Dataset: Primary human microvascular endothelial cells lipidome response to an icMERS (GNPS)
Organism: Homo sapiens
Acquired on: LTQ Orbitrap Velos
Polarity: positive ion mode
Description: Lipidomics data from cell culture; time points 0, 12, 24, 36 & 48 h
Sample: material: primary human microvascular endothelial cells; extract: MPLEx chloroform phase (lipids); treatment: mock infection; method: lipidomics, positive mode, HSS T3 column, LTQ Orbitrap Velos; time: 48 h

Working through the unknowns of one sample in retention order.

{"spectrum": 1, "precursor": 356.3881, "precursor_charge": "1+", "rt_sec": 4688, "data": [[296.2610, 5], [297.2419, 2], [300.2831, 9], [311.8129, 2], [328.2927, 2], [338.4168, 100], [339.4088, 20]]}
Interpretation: Best ion formula, uncertain: C23H50NO+. This scan alone may not settle the call. Some main peaks are unassigned, so the spectrum may be mixed.

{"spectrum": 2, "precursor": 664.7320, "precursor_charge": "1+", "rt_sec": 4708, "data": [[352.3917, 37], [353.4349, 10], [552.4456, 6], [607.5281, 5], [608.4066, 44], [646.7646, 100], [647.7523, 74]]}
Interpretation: Reads as inorganic or metal-containing ion.

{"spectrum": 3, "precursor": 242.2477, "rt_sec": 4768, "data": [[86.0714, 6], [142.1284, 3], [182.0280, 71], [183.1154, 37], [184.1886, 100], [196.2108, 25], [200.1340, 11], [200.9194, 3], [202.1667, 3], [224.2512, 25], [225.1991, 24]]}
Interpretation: Best ion formula, uncertain: C15H32NO+. This scan alone may not settle the call. Some main peaks are unassigned, so the spectrum may be mixed.

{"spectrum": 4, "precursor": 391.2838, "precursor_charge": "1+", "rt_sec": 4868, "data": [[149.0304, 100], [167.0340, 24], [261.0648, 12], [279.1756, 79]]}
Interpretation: Best ion formula, uncertain: C24H39O4+. Some main peaks are unassigned, so the spectrum may be mixed.

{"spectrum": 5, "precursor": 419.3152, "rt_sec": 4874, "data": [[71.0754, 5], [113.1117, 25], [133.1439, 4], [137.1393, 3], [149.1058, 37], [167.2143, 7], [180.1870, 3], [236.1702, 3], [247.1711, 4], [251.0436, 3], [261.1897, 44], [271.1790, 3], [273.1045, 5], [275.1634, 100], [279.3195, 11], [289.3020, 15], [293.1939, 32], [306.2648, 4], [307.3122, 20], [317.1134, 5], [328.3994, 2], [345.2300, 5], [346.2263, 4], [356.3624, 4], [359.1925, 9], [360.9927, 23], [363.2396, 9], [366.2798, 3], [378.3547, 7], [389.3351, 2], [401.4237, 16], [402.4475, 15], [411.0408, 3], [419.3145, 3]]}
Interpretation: Best ion formula, uncertain: C26H43O4+. Some main peaks are unassigned, so the spectrum may be mixed.

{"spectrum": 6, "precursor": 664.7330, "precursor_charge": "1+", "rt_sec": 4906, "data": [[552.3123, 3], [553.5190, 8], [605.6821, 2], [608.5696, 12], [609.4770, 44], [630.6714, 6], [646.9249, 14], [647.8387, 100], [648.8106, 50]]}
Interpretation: Reads as inorganic or metal-containing ion.

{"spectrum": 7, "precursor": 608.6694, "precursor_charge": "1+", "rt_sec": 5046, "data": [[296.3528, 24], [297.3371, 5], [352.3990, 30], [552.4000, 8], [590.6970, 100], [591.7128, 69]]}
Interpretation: Best ion formula, uncertain: C41H86NO+.

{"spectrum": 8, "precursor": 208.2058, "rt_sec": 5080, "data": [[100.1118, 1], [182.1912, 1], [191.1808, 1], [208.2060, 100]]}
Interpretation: Likely formula C14H25N ([M+H]+, ion C14H26N+).
Peak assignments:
  m/z 208.2060 C14H26N+ (precursor)
  m/z 182.1912 C12H24N+
  m/z 100.1118 C6H14N+
Structure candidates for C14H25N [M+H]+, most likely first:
  Somantadine, CC(C)(N)CC12CC3CC(CC(C3)C1)C2 0.34
  something else 0.66

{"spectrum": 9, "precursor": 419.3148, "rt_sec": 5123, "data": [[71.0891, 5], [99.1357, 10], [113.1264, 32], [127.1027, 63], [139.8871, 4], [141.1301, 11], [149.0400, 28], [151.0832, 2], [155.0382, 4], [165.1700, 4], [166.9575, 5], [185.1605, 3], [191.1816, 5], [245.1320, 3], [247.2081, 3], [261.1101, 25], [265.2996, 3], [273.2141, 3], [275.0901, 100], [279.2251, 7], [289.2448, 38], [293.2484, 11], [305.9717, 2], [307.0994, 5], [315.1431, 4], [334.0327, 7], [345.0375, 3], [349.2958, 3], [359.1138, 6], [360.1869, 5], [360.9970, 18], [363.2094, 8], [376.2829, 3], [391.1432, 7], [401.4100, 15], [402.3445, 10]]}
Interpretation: Best ion formula, uncertain: C26H43O4+. This scan alone may not settle the call. Some main peaks are unassigned, so the spectrum may be mixed.

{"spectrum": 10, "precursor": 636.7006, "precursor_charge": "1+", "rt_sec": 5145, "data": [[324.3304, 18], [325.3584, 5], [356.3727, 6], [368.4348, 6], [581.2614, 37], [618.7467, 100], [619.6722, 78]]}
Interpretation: Best ion formula, uncertain: C43H90NO+.

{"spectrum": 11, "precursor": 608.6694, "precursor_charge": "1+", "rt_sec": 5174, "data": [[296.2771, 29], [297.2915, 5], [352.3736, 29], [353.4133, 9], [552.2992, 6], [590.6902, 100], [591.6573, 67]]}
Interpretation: Best ion formula, uncertain: C41H86NO+.

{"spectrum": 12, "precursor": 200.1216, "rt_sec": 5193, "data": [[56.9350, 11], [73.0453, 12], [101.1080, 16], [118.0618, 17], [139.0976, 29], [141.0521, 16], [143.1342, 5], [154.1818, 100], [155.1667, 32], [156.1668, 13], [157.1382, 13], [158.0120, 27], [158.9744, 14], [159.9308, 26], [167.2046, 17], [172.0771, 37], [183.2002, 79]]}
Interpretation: By mass alone: 101.1080 C5H13N2+.

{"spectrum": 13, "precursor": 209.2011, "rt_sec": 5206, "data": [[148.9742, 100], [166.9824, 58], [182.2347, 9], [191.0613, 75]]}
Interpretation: Reads as siloxane background ion. This scan alone may not settle the call.

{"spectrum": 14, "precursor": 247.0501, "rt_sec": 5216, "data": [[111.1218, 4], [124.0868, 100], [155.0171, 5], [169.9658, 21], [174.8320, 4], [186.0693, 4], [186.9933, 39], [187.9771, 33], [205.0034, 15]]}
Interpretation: Precursor loses C3H6 to 205.0034, C3H9N to 187.9771. By mass alone: 124.0868 C6H10N3+.

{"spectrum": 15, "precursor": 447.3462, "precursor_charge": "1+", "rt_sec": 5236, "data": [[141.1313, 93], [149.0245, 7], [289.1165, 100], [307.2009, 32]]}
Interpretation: Likely formula C28H46O4 ([M+H]+, ion C28H47O4+). Some main peaks are unassigned, so the spectrum may be mixed.

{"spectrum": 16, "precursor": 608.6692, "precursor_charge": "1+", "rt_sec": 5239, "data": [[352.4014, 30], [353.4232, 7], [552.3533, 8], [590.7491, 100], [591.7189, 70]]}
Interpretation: Best ion formula, uncertain: C41H86NO+.
